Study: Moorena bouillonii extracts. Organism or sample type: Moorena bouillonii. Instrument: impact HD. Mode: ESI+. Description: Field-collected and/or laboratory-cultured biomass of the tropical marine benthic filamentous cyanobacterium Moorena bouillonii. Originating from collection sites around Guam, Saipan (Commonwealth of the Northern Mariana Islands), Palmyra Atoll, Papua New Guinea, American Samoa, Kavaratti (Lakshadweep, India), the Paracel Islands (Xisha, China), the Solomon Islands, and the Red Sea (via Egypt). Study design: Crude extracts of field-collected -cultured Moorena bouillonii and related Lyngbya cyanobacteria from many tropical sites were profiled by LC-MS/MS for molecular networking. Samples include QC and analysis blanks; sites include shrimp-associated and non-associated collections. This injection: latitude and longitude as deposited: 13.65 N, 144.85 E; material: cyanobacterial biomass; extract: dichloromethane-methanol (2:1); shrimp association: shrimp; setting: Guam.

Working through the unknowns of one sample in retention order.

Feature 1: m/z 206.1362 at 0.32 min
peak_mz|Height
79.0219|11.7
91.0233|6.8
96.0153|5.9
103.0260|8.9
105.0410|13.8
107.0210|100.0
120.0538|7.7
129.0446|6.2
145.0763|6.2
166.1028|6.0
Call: No formula scored well. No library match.

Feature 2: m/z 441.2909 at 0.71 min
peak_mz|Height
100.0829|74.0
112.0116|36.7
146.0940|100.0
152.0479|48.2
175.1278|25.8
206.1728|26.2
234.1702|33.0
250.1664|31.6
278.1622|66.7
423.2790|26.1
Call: Losses from the precursor: H2O to 423.2790. No formula scored well. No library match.

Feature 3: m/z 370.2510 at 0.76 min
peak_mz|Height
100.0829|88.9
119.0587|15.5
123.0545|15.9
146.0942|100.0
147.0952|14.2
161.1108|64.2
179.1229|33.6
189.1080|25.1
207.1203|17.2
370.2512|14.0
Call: No formula scored well. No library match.

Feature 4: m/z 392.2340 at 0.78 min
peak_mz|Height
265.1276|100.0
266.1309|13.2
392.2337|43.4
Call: Best ion formula, uncertain: C24H30N3O2+. Much of the strong signal is not assigned to this ion.

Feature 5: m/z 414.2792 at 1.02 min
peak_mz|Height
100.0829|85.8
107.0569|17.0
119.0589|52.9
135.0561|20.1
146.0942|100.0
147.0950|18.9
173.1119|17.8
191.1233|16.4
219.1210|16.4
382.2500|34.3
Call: No formula scored well. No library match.

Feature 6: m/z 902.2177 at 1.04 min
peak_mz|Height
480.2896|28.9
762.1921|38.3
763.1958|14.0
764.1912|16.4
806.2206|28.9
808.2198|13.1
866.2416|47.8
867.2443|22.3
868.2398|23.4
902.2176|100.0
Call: Losses from the precursor: HCl to 866.2416. No formula scored well. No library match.

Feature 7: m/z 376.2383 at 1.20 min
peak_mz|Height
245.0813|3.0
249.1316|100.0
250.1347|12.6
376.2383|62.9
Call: No formula scored well. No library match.

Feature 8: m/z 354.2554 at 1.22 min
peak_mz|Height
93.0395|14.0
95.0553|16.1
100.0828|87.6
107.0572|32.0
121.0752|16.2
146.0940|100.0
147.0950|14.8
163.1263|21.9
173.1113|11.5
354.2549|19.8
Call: No formula scored well. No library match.

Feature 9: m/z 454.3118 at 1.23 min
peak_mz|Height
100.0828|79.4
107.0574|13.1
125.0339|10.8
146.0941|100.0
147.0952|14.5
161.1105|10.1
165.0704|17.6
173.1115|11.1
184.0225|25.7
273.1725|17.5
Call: Small ions: 165.0704 C13H9+, 125.0339 C5H5N2O2+. No formula scored well. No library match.

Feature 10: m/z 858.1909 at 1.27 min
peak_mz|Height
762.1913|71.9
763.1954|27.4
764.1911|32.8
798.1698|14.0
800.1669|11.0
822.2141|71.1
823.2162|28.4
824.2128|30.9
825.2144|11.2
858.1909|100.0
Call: Losses from the precursor: HCl to 822.2141, C2H4O2 to 798.1698. No formula scored well. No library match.

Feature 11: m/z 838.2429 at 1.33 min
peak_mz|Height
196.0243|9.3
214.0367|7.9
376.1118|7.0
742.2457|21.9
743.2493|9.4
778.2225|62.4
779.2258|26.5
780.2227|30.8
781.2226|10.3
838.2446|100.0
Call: Losses from the precursor: C2H4O2 to 778.2225. No formula scored well. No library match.

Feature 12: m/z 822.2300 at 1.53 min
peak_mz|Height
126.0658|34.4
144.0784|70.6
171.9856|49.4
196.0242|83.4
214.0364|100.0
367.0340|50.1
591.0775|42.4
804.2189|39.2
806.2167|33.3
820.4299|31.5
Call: Losses from the precursor: H2O to 804.2189. Small ions: 126.0658 C5H8N3O+. No formula scored well. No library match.

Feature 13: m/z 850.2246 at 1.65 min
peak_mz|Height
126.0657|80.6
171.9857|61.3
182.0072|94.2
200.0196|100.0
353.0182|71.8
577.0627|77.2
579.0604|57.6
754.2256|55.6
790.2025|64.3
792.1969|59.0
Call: Losses from the precursor: C2H4O2 to 790.2025. Small ions: 126.0657 C5H8N3O+. No formula scored well. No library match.

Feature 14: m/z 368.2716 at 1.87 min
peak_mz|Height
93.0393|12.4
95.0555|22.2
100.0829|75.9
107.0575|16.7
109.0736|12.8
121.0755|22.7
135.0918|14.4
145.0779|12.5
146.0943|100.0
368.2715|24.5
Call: Small ions: 135.0918 C8H11N2+, 121.0755 C7H9N2+. No formula scored well. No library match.

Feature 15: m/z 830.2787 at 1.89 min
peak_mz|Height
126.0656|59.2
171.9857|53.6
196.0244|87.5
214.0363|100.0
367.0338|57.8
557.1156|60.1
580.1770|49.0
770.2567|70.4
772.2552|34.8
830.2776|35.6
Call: Losses from the precursor: C2H4O2 to 770.2567. Small ions: 126.0656 C5H8N3O+. No formula scored well. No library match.

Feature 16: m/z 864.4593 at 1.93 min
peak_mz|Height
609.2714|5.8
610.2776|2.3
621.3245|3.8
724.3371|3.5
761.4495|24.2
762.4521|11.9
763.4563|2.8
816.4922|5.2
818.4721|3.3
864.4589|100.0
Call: Best ion formula, uncertain: C44H67N5NaO9S+.

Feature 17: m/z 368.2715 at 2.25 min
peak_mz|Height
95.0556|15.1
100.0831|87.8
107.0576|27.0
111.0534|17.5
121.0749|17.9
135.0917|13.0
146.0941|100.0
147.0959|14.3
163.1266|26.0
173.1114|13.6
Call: Small ions: 135.0917 C8H11N2+. No formula scored well. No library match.

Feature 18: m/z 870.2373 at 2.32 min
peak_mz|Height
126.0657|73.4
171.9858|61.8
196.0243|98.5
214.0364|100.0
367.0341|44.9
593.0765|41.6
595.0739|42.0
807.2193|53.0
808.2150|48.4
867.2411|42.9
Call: Small ions: 126.0657 C5H8N3O+. No formula scored well. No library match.

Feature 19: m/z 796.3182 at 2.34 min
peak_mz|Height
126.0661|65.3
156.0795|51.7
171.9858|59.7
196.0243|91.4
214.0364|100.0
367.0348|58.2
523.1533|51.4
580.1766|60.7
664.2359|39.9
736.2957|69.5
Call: Losses from the precursor: C2H4O2 to 736.2957. Small ions: 126.0661 C5H8N3O+. No formula scored well. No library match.

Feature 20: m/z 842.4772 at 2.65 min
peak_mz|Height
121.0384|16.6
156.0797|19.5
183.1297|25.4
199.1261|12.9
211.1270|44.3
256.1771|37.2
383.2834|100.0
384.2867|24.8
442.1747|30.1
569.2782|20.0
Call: No formula scored well. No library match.

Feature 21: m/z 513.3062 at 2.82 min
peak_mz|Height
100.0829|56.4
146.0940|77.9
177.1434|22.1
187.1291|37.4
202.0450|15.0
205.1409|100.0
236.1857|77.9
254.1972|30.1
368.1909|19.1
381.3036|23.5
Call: No formula scored well. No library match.

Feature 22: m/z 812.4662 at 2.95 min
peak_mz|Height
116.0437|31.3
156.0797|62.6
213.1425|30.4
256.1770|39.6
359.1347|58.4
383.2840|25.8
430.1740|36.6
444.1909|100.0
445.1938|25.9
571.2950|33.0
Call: No formula scored well. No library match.

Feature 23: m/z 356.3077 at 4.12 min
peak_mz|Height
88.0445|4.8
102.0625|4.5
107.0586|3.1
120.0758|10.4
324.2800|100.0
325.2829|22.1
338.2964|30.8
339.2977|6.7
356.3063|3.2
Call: Losses from the precursor: H2O to 338.2964, CH4O to 324.2800. No formula scored well. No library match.

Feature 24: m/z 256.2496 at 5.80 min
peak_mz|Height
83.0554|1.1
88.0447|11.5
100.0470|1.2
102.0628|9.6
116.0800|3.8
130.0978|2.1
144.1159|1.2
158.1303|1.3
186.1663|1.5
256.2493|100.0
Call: No formula scored well. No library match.

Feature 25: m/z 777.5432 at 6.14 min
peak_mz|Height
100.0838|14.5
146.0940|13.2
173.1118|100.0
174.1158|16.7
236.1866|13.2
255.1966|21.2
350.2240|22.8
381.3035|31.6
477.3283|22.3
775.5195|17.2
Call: No formula scored well. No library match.

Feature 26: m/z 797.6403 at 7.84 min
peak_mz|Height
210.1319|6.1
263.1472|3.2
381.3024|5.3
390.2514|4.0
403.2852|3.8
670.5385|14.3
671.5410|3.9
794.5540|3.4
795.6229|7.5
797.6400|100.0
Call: No formula scored well. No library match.

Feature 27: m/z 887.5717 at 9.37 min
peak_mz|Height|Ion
210.1321|90.2|
224.1477|37.1|
312.1718|16.8|
531.2365|27.5|C30H33N3O6+•
591.2598|36.1|C35H35N4O5+
608.2649|21.4|C35H36N4O6+•
609.2690|99.3|C35H37N4O6+
610.2747|35.8|
885.5568|54.9|
887.5711|100.0|precursor
Call: Best ion formula, uncertain: C55H75N4O6+.
